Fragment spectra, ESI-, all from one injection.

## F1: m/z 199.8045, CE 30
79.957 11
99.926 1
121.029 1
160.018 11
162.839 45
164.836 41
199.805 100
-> Likely inorganic or metal-containing ion. Estimated probability 0.80. RT = 310 s

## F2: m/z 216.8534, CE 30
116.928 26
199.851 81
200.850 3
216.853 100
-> Likely inorganic or metal-containing ion. Estimated probability 0.80. RT = 316 s

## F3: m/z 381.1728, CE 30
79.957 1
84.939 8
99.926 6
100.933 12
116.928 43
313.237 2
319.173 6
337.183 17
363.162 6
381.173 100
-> Probably not a sample metabolite as such: chromium adduct ion, CrC18H33O5-. Estimated probability 0.50. RT = 311 s

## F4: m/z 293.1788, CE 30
96.960 7 HO4S- (C14H28 lost)
220.146 1
221.155 3 C14H21O2- (H8O2S lost)
236.105 3
293.178 100 C14H29O4S- (precursor)
-> Tentatively Myristyl sulfate, CCCCCCCCCCCCCCOS(=O)(=O)O or a related isomer (C14H30O4S, [M-H]-). Likely class: Organic sulfuric acids and derivatives. Estimated probability 0.51. RT = 315 s.
Chance of each structure for C14H30O4S [M-H]-: Myristyl sulfate, CCCCCCCCCCCCCCOS(=O)(=O)O: 0.51 | sodium-tetradecyl-sulfate, CCCCC(CC)CCC(CC(C)C)OS(=O)(=O)O: 0.11 | other: 0.38

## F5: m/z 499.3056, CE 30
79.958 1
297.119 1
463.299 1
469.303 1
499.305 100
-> Composition C30H43O6-; not identified further. A better scan would help confirm this. RT = 312 s

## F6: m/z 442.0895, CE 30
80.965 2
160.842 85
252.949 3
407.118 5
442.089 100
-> Likely inorganic or metal-containing ion. A better scan would help confirm this. Estimated probability 0.78. RT = 311 s

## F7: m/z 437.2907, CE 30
214.048 2
241.217 100 C15H29O2- (C10H12O4 lost)
391.284 3
392.288 10
-> Composition C25H41O6-; not identified further. A better scan would help confirm this. Estimated probability 0.96. RT = 315 s

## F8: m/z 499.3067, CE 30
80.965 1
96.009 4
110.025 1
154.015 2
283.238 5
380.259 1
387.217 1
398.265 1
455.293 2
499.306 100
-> Formula: undetermined. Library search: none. RT = 316 s

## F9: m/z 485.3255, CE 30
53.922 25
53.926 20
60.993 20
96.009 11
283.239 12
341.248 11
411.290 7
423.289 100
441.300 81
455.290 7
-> Formula candidates: C30H45O5- (55% of fragment height). Top candidate: [M-H]- of C30H46O5. If C30H45O5-: main product ions: 441.300 C28H41O4-, 423.289 C28H39O3-, 411.290 C27H39O3-, 341.248 C23H33O2-, 60.993 CHO3-. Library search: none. The spectrum may be mixed. RT = 313 s

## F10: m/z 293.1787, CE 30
96.960 9 HO4S- (C14H28 lost)
220.146 1
221.154 3 C14H21O2- (H8O2S lost)
236.105 4
293.178 100 C14H29O4S- (precursor)
-> Tentatively Myristyl sulfate, CCCCCCCCCCCCCCOS(=O)(=O)O or a related isomer (C14H30O4S, [M-H]-). Likely class: Organic sulfuric acids and derivatives. Estimated probability 0.51. RT = 310 s.
Chance of each structure for C14H30O4S [M-H]-: Myristyl sulfate, CCCCCCCCCCCCCCOS(=O)(=O)O: 0.51 | sodium-tetradecyl-sulfate, CCCCC(CC)CCC(CC(C)C)OS(=O)(=O)O: 0.11 | other: 0.38

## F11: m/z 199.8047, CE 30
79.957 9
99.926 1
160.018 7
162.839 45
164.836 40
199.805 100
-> Likely inorganic or metal-containing ion. Estimated probability 0.80. RT = 314 s

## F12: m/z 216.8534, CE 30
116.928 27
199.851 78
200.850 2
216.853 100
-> Likely inorganic or metal-containing ion. Estimated probability 0.80. RT = 312 s

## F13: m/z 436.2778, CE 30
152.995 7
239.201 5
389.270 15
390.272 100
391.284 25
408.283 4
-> Composition C25H39O6-; not identified further. What was isolated is the M+1 isotope of that ion. RT = 314 s

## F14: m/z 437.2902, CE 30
131.082 6
152.996 3
173.104 13
241.217 100 C15H29O2- (C10H12O4 lost)
312.237 4
352.339 3
391.285 7 C24H39O4- (CH2O2 lost)
392.288 59
395.327 7
396.330 15
-> Tentative composition C25H41O6-. A better scan would help confirm this. Estimated probability 0.86. RT = 317 s

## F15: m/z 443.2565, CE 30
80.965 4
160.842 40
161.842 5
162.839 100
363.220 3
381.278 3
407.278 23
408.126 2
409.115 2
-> Composition C24H40ClO5-; not identified further. Some main peaks are unassigned, so the spectrum may be mixed. RT = 312 s

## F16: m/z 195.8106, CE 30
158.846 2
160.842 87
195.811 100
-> Likely inorganic or metal-containing ion. A better scan would help confirm this. Estimated probability 0.69. RT = 314 s

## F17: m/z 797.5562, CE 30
389.269 3
391.284 5 C24H39O4-
405.264 10 C24H37O5-
406.267 2
407.279 100 C24H39O5-
408.282 5
-> Ion C48H77O9-, likely [M-H]- of C48H78O9; structure open. Likely class: Steroids and steroid derivatives. Estimated probability 0.83. RT = 310 s

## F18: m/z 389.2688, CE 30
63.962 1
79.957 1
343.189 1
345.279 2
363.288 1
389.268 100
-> Tentative composition C24H37O4-. RT = 313 s

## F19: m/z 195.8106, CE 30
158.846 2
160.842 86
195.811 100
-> Likely inorganic or metal-containing ion. A better scan would help confirm this. Estimated probability 0.76. RT = 318 s

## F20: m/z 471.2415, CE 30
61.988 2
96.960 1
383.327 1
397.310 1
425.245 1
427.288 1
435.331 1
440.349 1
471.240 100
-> Composition C24H39O7S-; not identified further. A better scan would help confirm this. RT = 311 s

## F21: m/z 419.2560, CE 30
80.965 3
152.995 12 C3H6O5P-
283.264 100 C18H35O2- (C3H5O4P lost)
319.227 4 C20H31O3- (CH9O3P lost)
-> Tentatively CPA(18:0/0:0), CCCCCCCCCCCCCCCCCC(=O)OCC1COP(=O)(O)O1 or a related isomer (C21H41O6P, [M-H]-). Estimated probability 0.59. RT = 314 s.
Chance of each structure for C21H41O6P [M-H]-: CPA(18:0/0:0), CCCCCCCCCCCCCCCCCC(=O)OCC1COP(=O)(O)O1: 0.59 | other: 0.41

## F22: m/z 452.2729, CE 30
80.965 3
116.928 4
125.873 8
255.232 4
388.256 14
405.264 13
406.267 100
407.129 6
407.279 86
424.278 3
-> Composition C25H39O7-; not identified further. What was isolated is the M+1 isotope of that ion. RT = 316 s

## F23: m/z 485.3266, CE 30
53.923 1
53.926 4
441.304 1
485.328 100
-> Tentative composition C30H45O5-. This ion alone may not settle the call. RT = 316 s

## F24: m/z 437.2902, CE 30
131.082 2
173.104 5
214.048 2
241.217 100 C15H29O2- (C10H12O4 lost)
242.220 3
391.283 3
392.288 20
395.326 3
396.330 7
-> Composition C25H41O6-; not identified further. Likely class: Steroids and steroid derivatives. A better scan would help confirm this. Estimated probability 0.98. RT = 317 s

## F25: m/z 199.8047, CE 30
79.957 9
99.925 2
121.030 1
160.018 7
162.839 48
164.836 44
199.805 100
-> Likely inorganic or metal-containing ion. Estimated probability 0.80. RT = 318 s

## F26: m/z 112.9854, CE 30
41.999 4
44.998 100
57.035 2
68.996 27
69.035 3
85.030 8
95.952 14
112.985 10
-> Composition C2F3O2-; not identified further. Some main peaks are unassigned, so the spectrum may be mixed. RT = 317 s

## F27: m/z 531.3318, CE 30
80.965 2
100.933 2
116.929 7
182.093 3
224.115 2
271.209 3
485.326 100 C30H45O5- (CH2O2 lost)
486.327 5
-> Tentative composition C31H47O7-. A better scan would help confirm this. Estimated probability 0.89. RT = 316 s

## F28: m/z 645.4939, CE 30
152.995 1
171.006 1
281.248 1 C18H33O2-
331.248 1 C18H35O5-
364.170 4
610.181 1
627.482 6 C36H67O8- (H2O lost)
645.493 100 C36H69O9- (precursor)
-> Ion C36H69O9-, likely [M-H]- of C36H70O9; structure open. A better scan would help confirm this. Estimated probability 0.72. RT = 313 s.
Chance of each structure for C36H70O9 [M-H]-: O=C(O)CCCCCCCC(O)C(O)CCCCCCCCOC(=O)CCCCCCCC(O)C(O)CCCCCCCCO: 0.17 | O=C(O)CCCCCCCC(OC(CCCCCCCC(=O)O)C(O)CCCCCCCCO)C(O)CCCCCCCCO (in silico): 0.03 | other: 0.80

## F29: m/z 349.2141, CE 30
96.960 18
149.060 3
183.139 4 C11H19O2- (C7H15ClO2 lost)
193.051 11
269.045 28
270.046 4
281.248 4
295.228 3
305.173 11
313.238 100 C18H33O4- (HCl lost)
-> Ion C18H34ClO4-, likely [M+Cl]- of C18H34O4; structure open. Likely class: Fatty Acyls. Estimated probability 0.77. RT = 315 s.
Chance of each structure for C18H34O4 [M+Cl]-: 9-hydroxy-9-(5-pentyloxolan-2-yl)nonanoic acid, CCCCCC1CCC(C(O)CCCCCCCC(=O)O)O1: 0.10 | other: 0.90

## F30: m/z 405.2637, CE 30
80.965 1
323.259 1 C20H35O3- (C4H2O2 lost)
331.262 1
361.274 1 C23H37O3- (CO2 lost)
405.263 100 C24H37O5- (precursor)
-> Ion C24H37O5-, likely [M-H]- of C24H38O5; structure open. Estimated probability 0.78. RT = 310 s.
Chance of each structure for C24H38O5 [M-H]-: 3-Dehydrocholic acid, CC(CCC(=O)O)C1CCC2C3C(O)CC4CC(=O)CCC4(C)C3CC(O)C12C: 0.30 | other: 0.70

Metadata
Source: Mus musculus
MS platform: Thermo Orbitrap Exploris 120
Sample metadata: dose: 0 mg/kg; strain: C57BL/6J; treatment: saline control (gavage); time: 8 weeks; material: ileal contents; extract: 80% methanol-water
Title: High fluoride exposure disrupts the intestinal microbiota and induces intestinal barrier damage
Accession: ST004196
